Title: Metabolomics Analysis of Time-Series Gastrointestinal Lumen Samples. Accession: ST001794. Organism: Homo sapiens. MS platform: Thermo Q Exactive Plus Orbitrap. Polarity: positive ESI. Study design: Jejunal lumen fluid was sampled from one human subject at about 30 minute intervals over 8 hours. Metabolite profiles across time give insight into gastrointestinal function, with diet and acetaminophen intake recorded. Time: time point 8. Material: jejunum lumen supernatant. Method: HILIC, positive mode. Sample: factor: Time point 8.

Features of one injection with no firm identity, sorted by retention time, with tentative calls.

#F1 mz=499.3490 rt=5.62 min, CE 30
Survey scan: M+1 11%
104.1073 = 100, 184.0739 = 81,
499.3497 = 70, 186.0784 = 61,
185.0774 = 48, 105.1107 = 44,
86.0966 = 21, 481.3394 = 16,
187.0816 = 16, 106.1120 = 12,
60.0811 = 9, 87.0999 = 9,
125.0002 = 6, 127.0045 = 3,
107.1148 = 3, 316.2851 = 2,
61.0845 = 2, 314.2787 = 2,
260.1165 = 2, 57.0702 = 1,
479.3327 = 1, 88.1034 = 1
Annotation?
Neutral losses: H2O to 481.3394. By mass alone: 104.1073 C5H14NO+, 86.0966 C5H12N+, 60.0811 C3H10N+.

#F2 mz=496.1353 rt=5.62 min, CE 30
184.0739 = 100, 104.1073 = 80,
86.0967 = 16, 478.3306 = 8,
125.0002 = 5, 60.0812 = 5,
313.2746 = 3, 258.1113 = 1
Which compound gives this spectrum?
Tentative formulas, best first: C20H28NNaO10P+ (86% of fragment height); C15H32NO13P2+ (86% of fragment height). By mass alone: 104.1073 C5H14NO+, 86.0967 C5H12N+, 60.0812 C3H10N+. The spectrum may be mixed.

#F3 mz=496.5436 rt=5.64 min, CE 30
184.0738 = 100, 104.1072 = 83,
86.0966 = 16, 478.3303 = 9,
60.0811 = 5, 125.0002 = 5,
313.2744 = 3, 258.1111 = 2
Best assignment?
By mass alone: 104.1072 C5H14NO+, 86.0966 C5H12N+, 60.0811 C3H10N+. The spectrum may be mixed.

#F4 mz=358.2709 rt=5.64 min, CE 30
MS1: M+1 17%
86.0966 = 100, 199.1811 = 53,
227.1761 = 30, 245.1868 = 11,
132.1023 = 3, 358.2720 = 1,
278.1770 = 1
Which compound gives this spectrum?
Fragment formulas: 199.1811 C11H23N2O+, 86.0966 C5H12N+. Ion C18H36N3O4+, likely [M+H]+ of C18H35N3O4; structure open.
Chance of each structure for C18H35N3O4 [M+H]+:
Leu-leu-leu, CC(C)CC(N)C(=O)NC(CC(C)C)C(=O)NC(CC(C)C)C(=O)O (0.15)
Ile-Ile-Ile, CCC(C)C(N)C(=O)NC(C(=O)NC(C(=O)O)C(C)CC)C(C)CC (0.04)
not listed (0.81)

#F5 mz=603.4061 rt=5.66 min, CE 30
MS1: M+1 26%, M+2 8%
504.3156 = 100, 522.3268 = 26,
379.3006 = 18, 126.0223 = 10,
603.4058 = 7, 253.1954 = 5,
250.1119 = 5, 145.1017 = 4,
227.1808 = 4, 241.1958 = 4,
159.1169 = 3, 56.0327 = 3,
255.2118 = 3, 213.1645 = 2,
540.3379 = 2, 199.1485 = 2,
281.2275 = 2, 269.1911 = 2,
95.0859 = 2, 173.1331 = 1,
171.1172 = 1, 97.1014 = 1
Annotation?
Best ion formula, uncertain: C31H59N2O7S+.

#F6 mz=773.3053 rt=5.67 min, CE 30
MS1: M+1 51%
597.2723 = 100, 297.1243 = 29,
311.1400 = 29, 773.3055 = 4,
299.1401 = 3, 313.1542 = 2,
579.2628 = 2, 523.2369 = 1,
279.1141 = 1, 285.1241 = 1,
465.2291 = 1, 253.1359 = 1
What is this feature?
Main product ions: 311.1400 C18H19N2O3+, 297.1243 C17H17N2O3+. Ion C40H45N4O12+, likely [M+H]+ of C40H44N4O12; structure open. Likely class: Tetrapyrroles and derivatives.
Chance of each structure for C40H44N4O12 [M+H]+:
C=CC1=C(C)C(C=c2[nH]c(=Cc3[nH]c(C=C4NC(=O)C(C)=C4C=C)c(C)c3CCC(=O)OC3OC(C(=O)O)C(O)C(O)C3O)c(CCC(=O)OC)c2C)=NC1=O (in silico) (0.07)
C=CC1=C(C)C(=Cc2[nH]c(C=c3[nH]c(=CC4=NC(=O)C(C)=C4C=C)c(C)c3CCC(=O)OC)c(CCC(=O)OC3OC(C(=O)O)C(O)C(O)C3O)c2C)NC1=O (in silico) (0.04)
not listed (0.89)

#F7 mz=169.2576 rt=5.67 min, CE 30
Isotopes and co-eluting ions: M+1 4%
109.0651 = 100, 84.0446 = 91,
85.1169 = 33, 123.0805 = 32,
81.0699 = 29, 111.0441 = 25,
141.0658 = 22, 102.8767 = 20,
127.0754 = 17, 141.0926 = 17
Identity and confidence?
Unassigned.

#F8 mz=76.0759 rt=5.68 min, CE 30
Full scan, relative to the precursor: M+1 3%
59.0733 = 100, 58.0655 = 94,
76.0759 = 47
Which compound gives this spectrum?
[M+H]+ of C3H9NO: Trimethylamine N-oxide, C[N+](C)(C)[O-]. Likely class: Organonitrogen compounds.
Chance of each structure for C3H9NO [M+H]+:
Trimethylamine N-oxide, C[N+](C)(C)[O-] (0.90)
not listed (0.10)

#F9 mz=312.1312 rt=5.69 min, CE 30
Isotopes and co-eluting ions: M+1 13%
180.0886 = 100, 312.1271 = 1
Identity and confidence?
Composition C12H18N5O5+; not identified further. This scan alone may not settle the call.
Chance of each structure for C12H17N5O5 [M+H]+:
N2,N2-Dimethylguanosine, CN(C)c1nc2c(ncn2C2OC(CO)C(O)C2O)c(=O)[nH]1 (0.13)
not listed (0.87)

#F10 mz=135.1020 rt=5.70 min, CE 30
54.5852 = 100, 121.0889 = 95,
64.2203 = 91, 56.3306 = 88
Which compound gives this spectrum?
Composition C6H15O3+; not identified further. This scan alone may not settle the call. Some main peaks are unassigned, so the spectrum may be mixed.

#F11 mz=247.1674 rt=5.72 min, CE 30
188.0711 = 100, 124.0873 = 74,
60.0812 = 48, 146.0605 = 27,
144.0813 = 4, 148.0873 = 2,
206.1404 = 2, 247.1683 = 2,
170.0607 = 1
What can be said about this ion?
Composition C12H19N6+; not identified further. This scan alone may not settle the call. Some main peaks are unassigned, so the spectrum may be mixed. The spectrum may be mixed.

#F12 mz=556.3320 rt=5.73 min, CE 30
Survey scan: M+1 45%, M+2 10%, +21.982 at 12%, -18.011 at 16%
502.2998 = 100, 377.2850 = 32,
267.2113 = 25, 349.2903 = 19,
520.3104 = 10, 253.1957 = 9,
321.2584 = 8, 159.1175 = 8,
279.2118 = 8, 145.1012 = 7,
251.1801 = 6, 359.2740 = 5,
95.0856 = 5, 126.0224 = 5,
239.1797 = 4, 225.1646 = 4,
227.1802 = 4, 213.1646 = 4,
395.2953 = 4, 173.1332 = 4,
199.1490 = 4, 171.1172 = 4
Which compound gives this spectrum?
Main product ions: 502.2998 C29H44NO4S+, 377.2850 C27H37O+, 349.2903 C26H37+, 267.2113 C20H27+. Ion C29H50NO7S+, likely [M+H]+ of C29H49NO7S; structure open. Likely class: Steroids and steroid derivatives.

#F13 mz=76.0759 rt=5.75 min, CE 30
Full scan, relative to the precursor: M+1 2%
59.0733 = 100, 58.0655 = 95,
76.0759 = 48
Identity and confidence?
[M+H]+ of C3H9NO: Trimethylamine N-oxide, C[N+](C)(C)[O-]. Likely class: Organonitrogen compounds.
Chance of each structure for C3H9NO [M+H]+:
Trimethylamine N-oxide, C[N+](C)(C)[O-] (0.90)
not listed (0.10)

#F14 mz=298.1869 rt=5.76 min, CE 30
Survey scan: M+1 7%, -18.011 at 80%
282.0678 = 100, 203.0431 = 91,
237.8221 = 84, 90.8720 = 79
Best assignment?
Best ion formula, uncertain: C12H28NO7+. This scan alone may not settle the call. Some main peaks are unassigned, so the spectrum may be mixed.

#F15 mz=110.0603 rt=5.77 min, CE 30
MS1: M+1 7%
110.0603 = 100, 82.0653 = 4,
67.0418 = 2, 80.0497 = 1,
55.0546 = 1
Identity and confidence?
Peaks explained: 82.0653 C5H8N+, 80.0497 C5H6N+, 55.0546 C4H7+. Ion C6H8NO+, likely [M+H]+ of C6H7NO; structure open.
Chance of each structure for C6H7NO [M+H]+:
Cn1cccc1C=O (0.25)
3-Hydroxy-2-methylpyridine, Cc1ncccc1O (0.10)
6-Methyl-3-hydroxypyridine, Cc1ccc(O)cn1 (0.03)
not listed (0.62)

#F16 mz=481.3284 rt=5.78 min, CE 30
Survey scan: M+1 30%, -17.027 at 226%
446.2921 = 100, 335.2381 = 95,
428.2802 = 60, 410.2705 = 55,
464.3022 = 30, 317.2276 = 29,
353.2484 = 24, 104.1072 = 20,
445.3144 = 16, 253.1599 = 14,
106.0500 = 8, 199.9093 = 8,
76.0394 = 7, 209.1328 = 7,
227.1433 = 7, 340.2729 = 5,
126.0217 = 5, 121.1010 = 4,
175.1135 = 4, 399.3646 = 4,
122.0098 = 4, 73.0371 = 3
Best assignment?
Assigned ions: 464.3022 C26H42NO6+, 446.2921 C26H40NO5+, 428.2802 C26H38NO4+, 410.2705 C26H36NO3+, 335.2381 C24H31O+, 317.2276 C24H29+. [M+NH4]+ of C26H41NO6; best candidate, uncertain: 7-oxo-glycodeoxycholate, CC(CCC(=O)NCC(=O)O)C1CCC2C3C(=O)CC4CC(O)CCC4(C)C3CC(O)C12C. Likely class: Steroids and steroid derivatives.
Chance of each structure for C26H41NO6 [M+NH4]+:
7-oxo-glycodeoxycholate, CC(CCC(=O)NCC(=O)O)C1CCC2C3C(=O)CC4CC(O)CCC4(C)C3CC(O)C12C (0.59)
not listed (0.41)

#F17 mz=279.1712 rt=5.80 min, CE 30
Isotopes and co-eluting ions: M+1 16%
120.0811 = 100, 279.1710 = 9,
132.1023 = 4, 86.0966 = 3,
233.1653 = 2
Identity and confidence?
Tentatively H-Phe-Leu-OH, CC(C)CC(NC(=O)C(N)Cc1ccccc1)C(=O)O or a related isomer (C15H22N2O3, [M+H]+). Likely class: Carboxylic acids and derivatives.

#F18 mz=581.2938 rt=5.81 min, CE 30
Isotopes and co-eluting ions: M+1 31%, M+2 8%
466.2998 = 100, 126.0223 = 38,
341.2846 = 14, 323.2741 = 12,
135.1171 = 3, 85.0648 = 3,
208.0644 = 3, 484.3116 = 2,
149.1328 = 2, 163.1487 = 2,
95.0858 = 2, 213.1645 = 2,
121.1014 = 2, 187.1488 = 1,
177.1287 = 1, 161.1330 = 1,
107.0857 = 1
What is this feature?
Fragment formulas: 341.2846 C24H37O+, 126.0223 C2H8NO3S+. Composition C26H49N2O8S2+; not identified further.

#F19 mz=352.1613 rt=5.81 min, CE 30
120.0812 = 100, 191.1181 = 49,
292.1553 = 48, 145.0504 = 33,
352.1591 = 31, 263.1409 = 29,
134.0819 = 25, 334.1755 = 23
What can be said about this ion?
Composition C14H26NO9+; not identified further. This scan alone may not settle the call.

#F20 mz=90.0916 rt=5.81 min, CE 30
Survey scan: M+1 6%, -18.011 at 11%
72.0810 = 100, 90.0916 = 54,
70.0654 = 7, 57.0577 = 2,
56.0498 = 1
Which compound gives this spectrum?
[M+H]+ of C4H11NO, probably Dimethylethanolamine, CN(C)CCO. Likely class: Organonitrogen compounds.
Chance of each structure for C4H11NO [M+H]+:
Dimethylethanolamine, CN(C)CCO (0.77)
not listed (0.23)

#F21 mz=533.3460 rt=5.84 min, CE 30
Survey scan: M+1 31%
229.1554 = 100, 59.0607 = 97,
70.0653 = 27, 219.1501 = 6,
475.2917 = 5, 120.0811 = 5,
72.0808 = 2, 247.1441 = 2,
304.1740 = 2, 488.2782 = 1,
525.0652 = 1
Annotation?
Tentative formulas, best first: C27H45N6O5+ (94% of fragment height). By mass alone: 120.0811 C8H10N+, 70.0653 C4H8N+, 59.0607 C2H7N2+.

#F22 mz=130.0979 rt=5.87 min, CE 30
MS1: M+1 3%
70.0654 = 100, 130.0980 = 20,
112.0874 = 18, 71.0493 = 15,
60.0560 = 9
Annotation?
Peaks explained: 112.0874 C5H10N3+, 70.0654 C4H8N+. Ion C5H12N3O+, likely [M+H]+ of C5H11N3O; structure open.
Chance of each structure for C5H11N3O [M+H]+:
4-guanidinobutanal, N=C(N)NCCCC=O (0.24)
2-hydroxypyrrolidine-1-carboximidamide, N=C(N)N1CCCC1O (0.15)
not listed (0.61)
